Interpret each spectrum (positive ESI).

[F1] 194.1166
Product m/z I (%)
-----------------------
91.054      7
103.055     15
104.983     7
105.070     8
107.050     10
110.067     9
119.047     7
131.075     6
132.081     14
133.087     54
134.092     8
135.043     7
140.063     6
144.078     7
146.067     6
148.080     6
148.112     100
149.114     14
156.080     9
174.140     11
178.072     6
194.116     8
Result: Likely formula C11H15NO2 ([M+H]+, ion C11H16NO2+). Estimated probability 0.76. Retention 0.8 min.
Peak formulas, by exact mass: 194.116 C11H16NO2+ (precursor); 148.112 C10H14N+ (CH2O2 lost); 132.081 C9H10N+ (C2H6O2 lost); 105.070 C8H9+ (C3H7NO2 lost); 91.054 C7H7+
Chance of each structure for C11H15NO2 [M+H]+: 0.23 N,N-Dimethyl-phenylalanine, CN(C)C(Cc1ccccc1)C(=O)O; 0.77 something else

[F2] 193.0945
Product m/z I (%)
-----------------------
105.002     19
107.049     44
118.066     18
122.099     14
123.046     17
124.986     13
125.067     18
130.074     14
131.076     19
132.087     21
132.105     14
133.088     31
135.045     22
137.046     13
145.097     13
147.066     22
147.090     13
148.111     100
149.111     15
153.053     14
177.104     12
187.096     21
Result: Precursor loses CH2O2 to 147.090. No confident formula. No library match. Retention 0.9 min.

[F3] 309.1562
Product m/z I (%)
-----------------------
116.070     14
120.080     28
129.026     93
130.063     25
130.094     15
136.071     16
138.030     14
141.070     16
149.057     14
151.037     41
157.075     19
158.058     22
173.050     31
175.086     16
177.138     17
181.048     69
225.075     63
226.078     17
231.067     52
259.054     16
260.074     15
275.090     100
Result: By mass alone: 157.075 C10H9N2+, 141.070 C11H9+, 120.080 C8H10N+, 116.070 C5H10NO2+. No confident formula. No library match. Retention 2.2 min.

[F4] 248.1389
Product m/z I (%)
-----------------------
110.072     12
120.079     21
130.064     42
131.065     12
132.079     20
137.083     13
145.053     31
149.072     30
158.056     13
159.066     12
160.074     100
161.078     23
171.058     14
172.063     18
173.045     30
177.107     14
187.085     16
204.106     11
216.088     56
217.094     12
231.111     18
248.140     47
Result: Tentative composition C13H18N3O2+. Retention 2.6 min.

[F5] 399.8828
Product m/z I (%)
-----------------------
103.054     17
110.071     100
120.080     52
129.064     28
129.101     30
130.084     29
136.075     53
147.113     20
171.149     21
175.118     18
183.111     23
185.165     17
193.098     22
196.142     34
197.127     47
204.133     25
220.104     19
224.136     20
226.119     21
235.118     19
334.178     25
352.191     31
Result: By mass alone: 120.080 C8H10N+, 110.071 C5H8N3+, 103.054 C8H7+. No confident formula. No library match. Retention 2.8 min.

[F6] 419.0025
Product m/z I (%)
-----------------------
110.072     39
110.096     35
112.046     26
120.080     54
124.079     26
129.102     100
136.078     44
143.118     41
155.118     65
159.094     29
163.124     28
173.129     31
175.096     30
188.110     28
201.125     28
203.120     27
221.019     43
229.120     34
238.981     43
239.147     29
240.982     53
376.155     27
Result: By mass alone: 155.118 C8H15N2O+, 143.118 C7H15N2O+, 120.080 C8H10N+, 110.096 C7H12N+. No confident formula. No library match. Retention 3.0 min.

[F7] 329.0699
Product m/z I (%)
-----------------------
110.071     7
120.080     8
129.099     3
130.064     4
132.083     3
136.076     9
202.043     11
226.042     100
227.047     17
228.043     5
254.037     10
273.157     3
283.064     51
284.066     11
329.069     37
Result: [M+H]+ of C15H12N4O3S; best candidate, uncertain: Cabbage identification factor 2, O=C(O)CNC(=O)C1CSc2ncc3c4ccccc4nc-3n21. Estimated probability 0.61. Retention 3.1 min.
Peak formulas, by exact mass: 329.069 C15H13N4O3S+ (precursor); 283.064 C14H11N4OS+ (CH2O2 lost); 254.037 C13H8N3OS+ (C2H5NO2 lost); 226.042 C12H8N3S+; 202.043 C10H8N3S+; 130.064 C9H8N+; 110.071 C5H8N3+
Chance of each structure for C15H12N4O3S [M+H]+: 0.61 Cabbage identification factor 2, O=C(O)CNC(=O)C1CSc2ncc3c4ccccc4nc-3n21; 0.39 something else

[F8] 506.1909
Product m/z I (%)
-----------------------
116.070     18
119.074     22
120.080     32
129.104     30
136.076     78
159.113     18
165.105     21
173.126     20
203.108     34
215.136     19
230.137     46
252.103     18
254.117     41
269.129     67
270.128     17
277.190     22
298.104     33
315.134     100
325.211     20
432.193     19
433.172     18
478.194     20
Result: Likely formula C27H27N3O7 ([M+H]+, ion C27H28N3O7+). Likely class: Carboxylic acids and derivatives. A better scan would help confirm this. Estimated probability 0.89. Retention 3.1 min.
Peak formulas, by exact mass: 478.194 C26H28N3O6+ (CO lost); 315.134 C17H19N2O4+; 298.104 C14H18O7+•; 269.129 C16H17N2O2+; 254.117 C16H16NO2+; 230.137 C11H20NO4+; 159.113 C7H15N2O2+; 120.080 C8H10N+; 116.070 C5H10NO2+
Chance of each structure for C27H27N3O7 [M+H]+: 0.12 NC1Cc2ccc(O)c(c2)Oc2ccc(cc2)CC(C(=O)O)NC(=O)C(Cc2ccc(O)cc2)NC1=O (in silico); 0.88 something else

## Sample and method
Organisms in the study include: Homo sapiens, Rattus norvegicus
Instrument: maXis
Preparation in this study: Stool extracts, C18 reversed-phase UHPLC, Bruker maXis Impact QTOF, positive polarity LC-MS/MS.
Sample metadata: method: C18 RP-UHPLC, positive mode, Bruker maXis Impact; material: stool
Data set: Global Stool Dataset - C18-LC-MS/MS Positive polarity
